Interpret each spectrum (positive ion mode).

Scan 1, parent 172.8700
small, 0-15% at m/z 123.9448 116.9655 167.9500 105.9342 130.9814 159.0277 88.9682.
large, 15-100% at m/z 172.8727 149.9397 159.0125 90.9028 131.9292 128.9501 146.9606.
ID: Reads as inorganic or metal-containing ion. Confidence 0.80. Eluted at 49 s.

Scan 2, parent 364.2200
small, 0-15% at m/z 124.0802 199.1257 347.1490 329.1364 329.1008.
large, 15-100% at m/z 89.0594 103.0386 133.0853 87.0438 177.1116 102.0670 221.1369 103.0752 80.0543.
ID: Small ions: 133.0853 C6H13O3+, 103.0752 C5H11O2+, 103.0386 C4H7O3+, 89.0594 C4H9O2+, 87.0438 C4H7O2+. Often a marker: 133.0853 (polyethylene glycol unit), 89.0594 (polyethylene glycol unit); isomers are possible. No confident formula. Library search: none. Eluted at 296 s.

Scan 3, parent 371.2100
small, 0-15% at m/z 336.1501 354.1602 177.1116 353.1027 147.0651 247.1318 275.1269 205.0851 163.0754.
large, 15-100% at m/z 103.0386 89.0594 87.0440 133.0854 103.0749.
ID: Small ions: 133.0854 C6H13O3+, 103.0749 C5H11O2+, 103.0386 C4H7O3+, 89.0594 C4H9O2+, 87.0440 C4H7O2+. Often a marker: 133.0854 (polyethylene glycol unit), 89.0594 (polyethylene glycol unit); isomers are possible. No confident formula. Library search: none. Eluted at 302 s.

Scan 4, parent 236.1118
small, 0-15% at m/z 218.1170 162.0907.
large, 15-100% at m/z 159.0646 [C7H11O4+] 204.1011 221.1036.
ID: [M+NH4]+ of C9H14O6; a weak lead is triacetin, CC(=O)OCC(COC(C)=O)OC(C)=O or something close to it. Confidence 0.63. Eluted at 310 s.
Ranked candidates for C9H14O6 [M+NH4]+: triacetin, CC(=O)OCC(COC(C)=O)OC(C)=O, p=0.43 | something else, p=0.57

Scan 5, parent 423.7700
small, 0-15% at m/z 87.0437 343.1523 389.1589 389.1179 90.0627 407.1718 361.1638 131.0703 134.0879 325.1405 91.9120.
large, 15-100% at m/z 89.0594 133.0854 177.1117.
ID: Small ions: 133.0854 C6H13O3+, 89.0594 C4H9O2+, 87.0437 C4H7O2+. Often a marker: 133.0854 (polyethylene glycol unit), 89.0594 (polyethylene glycol unit); isomers are possible. No confident formula. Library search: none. Eluted at 311 s.

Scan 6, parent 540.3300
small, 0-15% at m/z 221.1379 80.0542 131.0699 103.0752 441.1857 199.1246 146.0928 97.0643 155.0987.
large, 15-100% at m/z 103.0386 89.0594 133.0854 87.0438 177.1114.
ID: Small ions: 133.0854 C6H13O3+, 131.0699 C6H11O3+, 103.0752 C5H11O2+, 103.0386 C4H7O3+, 89.0594 C4H9O2+, 87.0438 C4H7O2+. Often a marker: 133.0854 (polyethylene glycol unit), 89.0594 (polyethylene glycol unit); isomers are possible. No confident formula. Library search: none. Eluted at 341 s.

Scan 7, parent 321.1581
small, 0-15% at m/z 265.1322 [C17H17N2O+] 215.1060 [C14H15O2+] 275.1277 277.1316 [C18H17N2O+] 257.1166 263.1175 [C17H15N2O+] 187.1109 [C13H15O+] 291.1134 214.0971 [C14H14O2+•] 303.1551 306.1319 279.1485 [C18H19N2O+] 173.0962 [C12H13O+].
large, 15-100% at m/z 321.1582 [precursor].
ID: Ion C20H21N2O2+, likely [M+H]+ of C20H20N2O2; structure open. Confidence 0.82. Eluted at 360 s.

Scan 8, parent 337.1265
small, 0-15% at m/z 291.1513.
large, 15-100% at m/z 261.1109 [C15H17O4+] 319.1442 245.0794 [C14H13O4+] 229.0848 [C14H13O3+] 201.0896 [C13H13O2+] 247.0954 [C14H15O4+] 217.1209 [C14H17O2+] 259.0955 [C15H15O4+] 231.1005 [C14H15O3+] 273.0734 145.1006 [C11H13+] 305.0995 291.1205 [C16H19O5+].
ID: Ion C17H21O7+, likely [M+H]+ of C17H20O7; structure open. Confidence 0.84. Eluted at 360 s.

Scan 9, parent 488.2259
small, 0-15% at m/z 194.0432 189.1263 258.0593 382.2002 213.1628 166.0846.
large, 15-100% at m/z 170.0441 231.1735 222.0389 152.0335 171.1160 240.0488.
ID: Small ions: 171.1160 C13H15+, 170.0441 C7H8NO4+. No confident formula. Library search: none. Eluted at 390 s.

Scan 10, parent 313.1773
small, 0-15% at m/z 267.1737 [C19H23O+] 257.1888 [C18H25O+] 227.1428 [C16H19O+] 187.1470 119.0846 201.1263 121.1003.
large, 15-100% at m/z 285.1834 [C19H25O2+] 243.1732 [C17H23O+] 137.0957 [C9H13O+] 313.1777 [precursor] 149.0957 [C10H13O+] 177.0903 [C11H13O2+] 241.1575 [C17H21O+].
ID: Best ion formula, uncertain: C20H25O3+. Confidence 0.78. Eluted at 476 s.

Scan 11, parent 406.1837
small, 0-15% at m/z 388.1736 [C21H26NO6+] 324.1572 [C20H22NO3+] 224.1062 [C15H14NO+] 280.1672 270.1125 223.1483 225.1628 [C17H21+] 370.2065 237.1630 [C18H21+] 281.1756 389.1960.
large, 15-100% at m/z 370.1633 [C21H24NO5+] 326.1738 [C20H24NO3+] 251.1426 [C18H19O+].
ID: Ion C21H28NO7+, likely [M+H]+ of C21H27NO7; structure open. Confidence 0.86. Eluted at 483 s.

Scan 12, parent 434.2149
small, 0-15% at m/z 342.1696 [C20H24NO4+] 102.0545 [C4H8NO2+] 324.1585 [C20H22NO3+] 145.1008 [C11H13+].
large, 15-100% at m/z 416.2067 174.0907 [C11H12NO+] 398.1955 [C23H28NO5+] 434.2154 [precursor] 234.1112 [C13H16NO3+] 162.0905 [C10H12NO+] 246.1116 [C14H16NO3+] 380.1837 [C23H26NO4+] 188.1063 [C12H14NO+] 248.1279 [C14H18NO3+].
ID: Ion C23H32NO7+, likely [M+H]+ of C23H31NO7; structure open. Confidence 0.79. Eluted at 485 s.

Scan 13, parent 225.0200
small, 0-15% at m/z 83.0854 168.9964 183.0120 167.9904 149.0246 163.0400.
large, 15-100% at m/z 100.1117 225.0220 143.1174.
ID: No confident formula. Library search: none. Eluted at 510 s.

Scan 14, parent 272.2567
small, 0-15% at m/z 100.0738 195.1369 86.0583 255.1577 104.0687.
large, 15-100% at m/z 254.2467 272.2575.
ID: Losses from the precursor: H2O to 254.2467. Tentative formulas, best first: C16H34NO2+ (41% of fragment height). Top candidate: [M+H]+ of C16H33NO2. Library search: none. Eluted at 546 s.

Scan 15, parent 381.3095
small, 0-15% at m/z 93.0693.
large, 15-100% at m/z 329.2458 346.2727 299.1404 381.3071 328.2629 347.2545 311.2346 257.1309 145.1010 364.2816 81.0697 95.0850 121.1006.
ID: Best ion formula, uncertain: C22H41N2O3+. The call may need more than this one scan. Eluted at 549 s.

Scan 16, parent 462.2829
small, 0-15% at m/z 260.0757 138.0180 [C6H4NO3+] 216.0860 [C9H14NO5+] 444.2720 [C26H38NO5+] 95.0852 [C7H11+] 174.0752 [C7H12NO4+] 163.1476 [C12H19+] 350.1960 [C19H28NO5+] 149.1318 [C11H17+] 326.1566 226.1062 [C11H16NO4+].
large, 15-100% at m/z 462.2833 [precursor] 191.1782 [C14H23+] 214.0707 [C9H12NO5+].
ID: Ion C26H40NO6+, likely [M+H]+ of C26H39NO6; structure open. Confidence 0.75. Eluted at 573 s.

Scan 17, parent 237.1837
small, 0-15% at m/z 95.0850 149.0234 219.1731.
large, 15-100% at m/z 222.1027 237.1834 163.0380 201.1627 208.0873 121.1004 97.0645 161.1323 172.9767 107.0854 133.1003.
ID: Ion C15H25O2+, likely [M+H]+ of C15H24O2; structure open. Eluted at 580 s.

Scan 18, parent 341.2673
small, 0-15% at m/z 107.0850 [C8H11+] 209.1883 [C14H25O+] 81.0694 [C6H9+] 315.7737 258.7297 258.9706 95.0853 [C7H11+] 288.7366 114.1350 96.9689 151.9271.
large, 15-100% at m/z 89.0594 133.0854 135.1163 [C10H15+].
ID: Ion C20H37O4+, likely [M+H]+ of C20H36O4; structure open. Confidence 0.75. Eluted at 581 s.

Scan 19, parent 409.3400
large, 15-100% at m/z 357.2779 374.3033 [C24H40NO2+] 356.2933 [C24H38NO+] 339.2665 409.3374 [precursor] 375.2882 95.0851 [C7H11+] 392.3160 81.0696 [C6H9+] 121.1006 [C9H13+] 107.0852 [C8H11+] 119.0850 [C9H11+] 174.1269 [C12H16N+] 109.1006 [C8H13+].
ID: Best ion formula, uncertain: C24H45N2O3+. Confidence 0.81. Eluted at 591 s.

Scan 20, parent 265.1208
small, 0-15% at m/z 209.0588 [C14H9O2+] 226.0420 249.0898 [C17H13O2+] 107.0849 [C8H11+] 95.0851 [C7H11+] 81.0696 [C6H9+] 149.0229 247.1108 [C18H15O+] 191.1411 93.0696 [C7H9+] 121.1002 109.1005.
large, 15-100% at m/z 265.1208 [precursor] 237.0902 [C16H13O2+].
ID: Ion C18H17O2+, likely [M+H]+ of C18H16O2; structure open. Confidence 0.81. Eluted at 593 s.
Ranked candidates for C18H16O2 [M+H]+: 1,2-diethylanthracene-9,10-dione, CCc1ccc2c(c1CC)C(=O)c1ccccc1C2=O, p=0.12 | 1,3-diethylanthracene-9,10-dione, CCc1cc(CC)c2c(c1)C(=O)c1ccccc1C2=O, p=0.04 | 2,3-diethylanthracene-9,10-dione, CCc1cc2c(cc1CC)C(=O)c1ccccc1C2=O, p=0.04 | something else, p=0.80

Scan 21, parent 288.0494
small, 0-15% at m/z 256.2163 175.1473 167.9928 [C7H6NS2+] 165.9771 [C7H4NS2+] 221.1528 237.0601 193.1580 223.0444.
large, 15-100% at m/z 270.0391 [C15H12NS2+] 257.1736 236.0517 [C15H10NS+].
ID: [M+H]+ of C15H13NOS2; best candidate, uncertain: 2-(1,3-benzothiazol-2-ylsulfanyl)-1-phenylethanol, OC(CSc1nc2ccccc2s1)c1ccccc1. Confidence 0.60. Eluted at 597 s.
Ranked candidates for C15H13NOS2 [M+H]+: 2-(1,3-benzothiazol-2-ylsulfanyl)-1-phenylethanol, OC(CSc1nc2ccccc2s1)c1ccccc1, p=0.60 | something else, p=0.40

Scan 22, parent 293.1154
small, 0-15% at m/z 229.1005 [C18H13+] 204.0923 [C16H12+•] 191.0848 [C15H11+].
large, 15-100% at m/z 275.1053 [C19H15O2+] 247.1107 [C18H15O+] 293.1159 [precursor] 219.1161 [C17H15+] 232.0874 [C17H12O+•].
ID: Ion C19H17O3+, likely [M+H]+ of C19H16O3; structure open. Confidence 0.85. Eluted at 601 s.

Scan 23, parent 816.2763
small, 0-15% at m/z 399.1194 218.1289 300.7640.
large, 15-100% at m/z 309.0735 [C18H13O5+] 91.0538 [C7H7+] 291.0627 215.0323 [C12H7O4+].
ID: Best ion formula, uncertain: C50H42NO10+. Confidence 0.67. Eluted at 624 s.
Ranked candidates for C50H38O10 [M+NH4]+: O=C(Cc1ccccc1)Oc1c(OC(=O)Cc2ccccc2)c(-c2ccc(O)cc2)c(OC(=O)Cc2ccccc2)c(OC(=O)Cc2ccccc2)c1-c1ccc(O)cc1, p=0.45 | something else, p=0.55

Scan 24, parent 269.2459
large, 15-100% at m/z 109.1008 [C8H13+] 123.1162 [C9H15+] 187.1798 137.1321 [C10H17+] 95.0852 [C7H11+] 83.0853 [C6H11+] 107.0851 [C8H11+] 81.0697 [C6H9+] 127.1112 [C8H15O+] 121.1006 [C9H13+] 191.1786 [C14H23+] 163.1475 111.1163 [C8H15+] 149.1317.
ID: Ion C17H33O2+, likely [M+H]+ of C17H32O2; structure open. Confidence 0.83. Eluted at 631 s.

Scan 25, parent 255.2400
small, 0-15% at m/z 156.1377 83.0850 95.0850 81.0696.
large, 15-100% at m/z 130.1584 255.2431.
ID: Small ions: 130.1584 C8H20N+. No confident formula. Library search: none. Eluted at 633 s.

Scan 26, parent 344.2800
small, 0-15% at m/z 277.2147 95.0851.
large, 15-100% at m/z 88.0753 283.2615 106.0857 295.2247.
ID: Small ions: 106.0857 C4H12NO2+, 88.0753 C4H10NO+. No confident formula. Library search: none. Eluted at 638 s.

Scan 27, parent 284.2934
small, 0-15% at m/z 88.0756 [C4H10NO+] 116.9445 105.0174.
large, 15-100% at m/z 284.2940 [precursor] 172.1690 [C10H22NO+].
ID: Ion C18H38NO+, likely [M+H]+ of C18H37NO; structure open. Confidence 0.82. Eluted at 677 s.
Ranked candidates for C18H37NO [M+H]+: N-(6-methylheptyl)decanamide, CCCCCCCCCC(=O)NCCCCCC(C)C, p=0.30 | 8-methyl-N-octylnonanamide, CCCCCCCCNC(=O)CCCCCCC(C)C, p=0.18 | N-octyldecanamide, CCCCCCCCCC(=O)NCCCCCCCC, p=0.10 | something else, p=0.42

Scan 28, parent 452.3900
small, 0-15% at m/z 177.1115 151.0962 [C6H15O4+] 97.1009 [C7H13+] 285.2769 107.0695 [C4H11O3+] 83.0855 [C6H11+] 195.1219.
large, 15-100% at m/z 89.0594 133.0854 435.3665 [C24H51O6+] 239.1481 [C10H23O6+] 85.1010 [C6H13+].
ID: Likely CCCCCCCCCCCCCCOCCOCCOCCOCCOCCO or a close isomer (C24H50O6, [M+NH4]+). Confidence 0.73. Eluted at 680 s.
Ranked candidates for C24H50O6 [M+NH4]+: CCCCCCCCCCCCCCOCCOCCOCCOCCOCCO, p=0.73 | something else, p=0.27

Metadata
Source given for the study: environmental samples
MS platform: Q Exactive
Preparation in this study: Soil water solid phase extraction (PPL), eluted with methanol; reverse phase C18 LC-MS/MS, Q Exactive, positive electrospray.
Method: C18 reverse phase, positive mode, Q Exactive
Material: soil dissolved organic matter
Extract: solid phase extraction (PPL), methanol
Setting: Amazon rain-forest soil
Project: Soil DOM
Tags: DOM, Dissolved Organic Matter, Environmnetal Metabolomics, Soil
Repository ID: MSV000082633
